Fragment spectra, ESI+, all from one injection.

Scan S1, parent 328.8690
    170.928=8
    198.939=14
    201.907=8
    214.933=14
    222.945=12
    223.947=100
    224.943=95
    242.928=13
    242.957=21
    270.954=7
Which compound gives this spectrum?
Reads as inorganic or metal-containing ion. Estimated probability 0.65. Observed at 0.3 min.

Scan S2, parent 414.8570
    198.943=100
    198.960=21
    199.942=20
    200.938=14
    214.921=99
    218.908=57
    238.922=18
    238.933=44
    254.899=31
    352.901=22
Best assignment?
Reads as inorganic or metal-containing ion. Estimated probability 0.65. Observed at 0.4 min.

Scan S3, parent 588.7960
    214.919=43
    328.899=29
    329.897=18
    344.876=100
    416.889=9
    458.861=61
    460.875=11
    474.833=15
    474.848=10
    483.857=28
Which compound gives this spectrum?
Reads as inorganic or metal-containing ion. Estimated probability 0.65. Observed at 0.4 min.

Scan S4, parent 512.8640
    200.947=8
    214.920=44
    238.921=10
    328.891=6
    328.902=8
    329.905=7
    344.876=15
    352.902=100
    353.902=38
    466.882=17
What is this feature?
Reads as inorganic or metal-containing ion. Estimated probability 0.65. Observed at 0.4 min.

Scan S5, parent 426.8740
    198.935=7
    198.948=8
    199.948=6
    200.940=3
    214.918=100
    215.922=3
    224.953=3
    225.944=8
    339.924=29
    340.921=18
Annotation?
Reads as inorganic or metal-containing ion. Estimated probability 0.80. Observed at 0.4 min.

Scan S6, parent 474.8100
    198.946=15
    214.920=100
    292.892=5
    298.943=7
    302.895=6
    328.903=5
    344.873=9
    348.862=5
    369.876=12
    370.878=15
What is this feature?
Reads as inorganic or metal-containing ion. Estimated probability 0.65. Observed at 0.4 min.

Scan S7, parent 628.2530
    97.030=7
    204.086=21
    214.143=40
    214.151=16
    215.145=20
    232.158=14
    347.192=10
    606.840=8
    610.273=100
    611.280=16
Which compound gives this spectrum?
Ion formula probably C24H42N3O16+. Some main peaks are unassigned, so the spectrum may be mixed. Observed at 0.5 min.

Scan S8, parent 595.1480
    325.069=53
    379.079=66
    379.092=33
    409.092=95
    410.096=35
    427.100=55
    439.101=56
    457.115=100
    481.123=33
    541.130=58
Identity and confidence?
Ion formula probably C30H27O13+. This spectrum alone may not be enough to confirm it. Estimated probability 0.67. Observed at 3.3 min.
Peaks:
325.069 C18H13O6+
379.079 C21H15O7+
409.092 C22H17O8+
439.101 C23H19O9+
457.115 C23H21O10+
541.130 C27H25O12+
Structure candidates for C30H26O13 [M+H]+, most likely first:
Tiliroside, O=C(C=Cc1ccc(O)cc1)OCC1OC(Oc2c(-c3ccc(O)cc3)oc3cc(O)cc(O)c3c2=O)C(O)C(O)C1O: 0.24
not listed: 0.76

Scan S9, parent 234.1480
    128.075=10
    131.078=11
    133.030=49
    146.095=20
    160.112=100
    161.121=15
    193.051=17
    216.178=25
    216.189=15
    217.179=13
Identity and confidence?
Ion formula probably C14H20NO2+. Observed at 3.9 min.

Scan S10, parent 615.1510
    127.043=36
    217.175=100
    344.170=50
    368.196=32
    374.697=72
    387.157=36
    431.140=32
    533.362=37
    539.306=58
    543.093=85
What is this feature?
Ion formula probably C25H24N10NaO6S+. Observed at 4.1 min.

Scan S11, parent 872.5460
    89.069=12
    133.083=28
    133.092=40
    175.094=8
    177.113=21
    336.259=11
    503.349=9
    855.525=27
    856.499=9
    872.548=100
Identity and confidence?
Ion formula probably C38H82NO20+. This scan alone may not settle the call. Observed at 5.3 min.

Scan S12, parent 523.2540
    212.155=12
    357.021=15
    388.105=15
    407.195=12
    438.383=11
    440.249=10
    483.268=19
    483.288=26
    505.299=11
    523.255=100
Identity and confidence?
Ion formula probably C27H32N8NaO2+. Observed at 5.5 min.

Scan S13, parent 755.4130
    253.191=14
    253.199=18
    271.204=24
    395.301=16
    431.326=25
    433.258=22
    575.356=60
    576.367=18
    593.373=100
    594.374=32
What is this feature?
Ion formula probably C39H63O14+. Estimated probability 0.55. Observed at 6.1 min.
Peaks:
271.204 C19H27O+
395.301 C20H43O7+
433.258 C25H37O6+
575.356 C33H51O8+
593.373 C33H53O9+
Structure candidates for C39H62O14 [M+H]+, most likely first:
Pamaqueside, CC1CCC2(OC1)OC1CC3C4CCC5CC(OC6OC(CO)C(OC7OC(CO)C(O)C(O)C7O)C(O)C6O)CCC5(C)C4C(=O)CC3(C)C1C2C: 0.49
not listed: 0.51

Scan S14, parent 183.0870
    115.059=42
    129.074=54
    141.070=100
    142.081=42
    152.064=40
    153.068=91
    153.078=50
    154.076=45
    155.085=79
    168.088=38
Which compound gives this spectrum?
Ion formula probably C6H15O6+. Some main peaks are unassigned, so the spectrum may be mixed. Observed at 6.5 min.

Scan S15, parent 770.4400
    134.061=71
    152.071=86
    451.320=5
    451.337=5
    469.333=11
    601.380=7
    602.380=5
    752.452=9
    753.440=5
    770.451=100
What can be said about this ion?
Ion formula probably C43H64NO11+. Estimated probability 0.50. Observed at 7.0 min.
Peaks:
134.061 C8H8NO+
152.071 C8H10NO2+
451.320 C30H43O3+
451.337 C34H43+
602.380 C38H52NO5+
770.451 precursor
Structure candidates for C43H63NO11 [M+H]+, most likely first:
CNc1ccccc1C(=O)OC1CC2(C)C(O)CC3(C)C4(C)CCC5C(C)(CO)C(OC6OCC(O)C(O)C6O)CCC5(C)C4CC4OC43C2CC1(C)C=O: 0.45
not listed: 0.55

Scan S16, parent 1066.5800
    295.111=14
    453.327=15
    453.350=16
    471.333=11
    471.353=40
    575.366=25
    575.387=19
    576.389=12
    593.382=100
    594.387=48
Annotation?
Ion formula probably C51H88NO22+. Estimated probability 0.68. Observed at 7.0 min.
Peaks:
295.111 C22H15O+
453.350 C34H45+
471.333 C26H47O7+

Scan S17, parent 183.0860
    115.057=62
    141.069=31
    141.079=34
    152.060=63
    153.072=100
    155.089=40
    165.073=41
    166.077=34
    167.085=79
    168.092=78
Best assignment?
Ion formula probably C6H15O6+. Some main peaks are unassigned, so the spectrum may be mixed. Observed at 7.5 min.

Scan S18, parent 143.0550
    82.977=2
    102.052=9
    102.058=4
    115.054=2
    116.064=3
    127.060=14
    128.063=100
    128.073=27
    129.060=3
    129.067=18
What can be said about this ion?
Ion formula probably C4H7N4O2+. This scan alone may not settle the call. Some main peaks are unassigned, so the spectrum may be mixed. Observed at 9.0 min.

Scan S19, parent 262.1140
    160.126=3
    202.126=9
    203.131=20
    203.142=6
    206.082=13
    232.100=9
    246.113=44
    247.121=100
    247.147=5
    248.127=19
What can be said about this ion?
Probably not a sample metabolite as such: calcium adduct ion, CaC10H24NO2S+. Estimated probability 0.55. Observed at 9.4 min.

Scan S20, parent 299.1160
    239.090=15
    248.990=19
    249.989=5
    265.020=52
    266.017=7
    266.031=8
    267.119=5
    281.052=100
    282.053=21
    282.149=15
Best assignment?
Reads as siloxane background ion. Estimated probability 0.95. Observed at 9.7 min.

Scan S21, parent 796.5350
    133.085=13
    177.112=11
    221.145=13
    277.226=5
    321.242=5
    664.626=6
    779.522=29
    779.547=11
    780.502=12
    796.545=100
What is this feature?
Tentatively Triton X-100.13, CC(C)(C)CC(C)(C)c1ccc(OCCOCCOCCOCCOCCOCCOCCOCCOCCOCCOCCOCCOCCO)cc1 (C40H74O14, [M+NH4]+). This scan alone may not settle the call. Estimated probability 0.54. Observed at 9.8 min.
Peaks:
133.085 C6H13O3+
177.112 C8H17O4+
321.242 C20H33O3+
779.522 C40H75O14+
796.545 precursor
Structure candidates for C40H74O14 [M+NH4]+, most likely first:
Triton X-100.13, CC(C)(C)CC(C)(C)c1ccc(OCCOCCOCCOCCOCCOCCOCCOCCOCCOCCOCCOCCOCCO)cc1: 0.54
not listed: 0.46

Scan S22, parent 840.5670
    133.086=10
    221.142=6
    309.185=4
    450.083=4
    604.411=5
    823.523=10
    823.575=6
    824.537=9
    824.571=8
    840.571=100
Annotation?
Ion formula probably C42H82NO15+. This scan alone may not settle the call. Estimated probability 0.80. Observed at 9.8 min.
Peaks:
133.086 C6H13O3+
309.185 C21H25O2+
604.411 C31H58NO10+
824.537 C41H78NO15+
840.571 precursor

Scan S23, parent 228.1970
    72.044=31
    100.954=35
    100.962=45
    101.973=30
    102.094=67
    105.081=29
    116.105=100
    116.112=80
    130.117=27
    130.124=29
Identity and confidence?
Ion formula probably C13H26NO2+. This scan alone may not settle the call. Observed at 9.9 min.

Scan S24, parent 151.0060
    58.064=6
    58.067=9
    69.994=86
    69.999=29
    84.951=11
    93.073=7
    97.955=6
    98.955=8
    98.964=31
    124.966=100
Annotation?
Reads as inorganic or metal-containing ion. Estimated probability 0.80. Observed at 10.8 min.

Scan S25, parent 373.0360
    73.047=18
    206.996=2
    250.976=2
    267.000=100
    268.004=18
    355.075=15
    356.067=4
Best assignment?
Reads as siloxane background ion. Estimated probability 0.95. Observed at 11.1 min.

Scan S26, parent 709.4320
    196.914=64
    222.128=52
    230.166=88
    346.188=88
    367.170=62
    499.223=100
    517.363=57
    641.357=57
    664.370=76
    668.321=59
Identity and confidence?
Ion formula probably C37H66KO10+. This ion alone may not settle the call. Observed at 12.4 min.

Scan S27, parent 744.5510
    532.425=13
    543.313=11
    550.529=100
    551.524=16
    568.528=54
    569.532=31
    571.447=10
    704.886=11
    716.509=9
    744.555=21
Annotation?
Tentatively the lipid PE 36:2 (C41H78NO8P, [M+H]+). Estimated probability 0.55. Observed at 13.0 min.
Peaks:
568.528 C35H70NO4+
569.532 C39H69O2+
571.447 C33H64O5P+
744.555 precursor

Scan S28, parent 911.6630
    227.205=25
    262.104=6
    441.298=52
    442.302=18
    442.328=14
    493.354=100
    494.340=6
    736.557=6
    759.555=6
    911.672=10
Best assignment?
Ion formula probably C48H95O15+. This ion alone may not settle the call. Estimated probability 0.59. Observed at 13.4 min.
Peaks:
441.298 C28H41O4+
493.354 C29H49O6+
911.672 precursor

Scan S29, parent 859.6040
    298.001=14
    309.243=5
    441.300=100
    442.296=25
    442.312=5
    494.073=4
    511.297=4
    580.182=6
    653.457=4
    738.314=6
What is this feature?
Ion formula probably C52H84NaO8+. This scan alone may not settle the call. Estimated probability 0.87. Observed at 13.4 min.
Peaks:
653.457 C42H62NaO4+

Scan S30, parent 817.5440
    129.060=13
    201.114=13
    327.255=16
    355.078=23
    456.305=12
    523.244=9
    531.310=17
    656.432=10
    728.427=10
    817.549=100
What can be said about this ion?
Tentatively CCCCCCCCCCCC(=O)OCCOCCOCCOCCOCCOCCOCCOCCOCCOC(=O)CCCCCCCCCCC or a related isomer (C42H82O12, [M+K]+). This ion alone may not settle the call. Estimated probability 0.61. Observed at 13.5 min.
Peaks:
201.114 C10H17O4+
327.255 C19H35O4+
817.549 precursor

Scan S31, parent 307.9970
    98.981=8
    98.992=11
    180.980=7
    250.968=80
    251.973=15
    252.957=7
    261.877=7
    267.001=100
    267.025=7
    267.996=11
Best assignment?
Reads as siloxane background ion. Estimated probability 0.95. Observed at 13.7 min.

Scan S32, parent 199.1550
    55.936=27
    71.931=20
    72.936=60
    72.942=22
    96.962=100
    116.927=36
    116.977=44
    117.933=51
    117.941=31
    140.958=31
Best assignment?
Reads as inorganic or metal-containing ion. Estimated probability 0.80. Observed at 16.8 min.

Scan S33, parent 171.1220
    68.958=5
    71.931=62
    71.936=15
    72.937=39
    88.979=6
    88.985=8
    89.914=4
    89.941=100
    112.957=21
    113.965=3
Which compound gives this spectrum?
Reads as inorganic or metal-containing ion. Estimated probability 0.80. Observed at 16.9 min.

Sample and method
Source given for the study: cover crops
Preparation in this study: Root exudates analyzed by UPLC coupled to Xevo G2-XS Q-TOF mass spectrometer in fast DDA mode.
Material: root exudate
Dataset: CoverCrop RootExudates LCMS/MS DDA
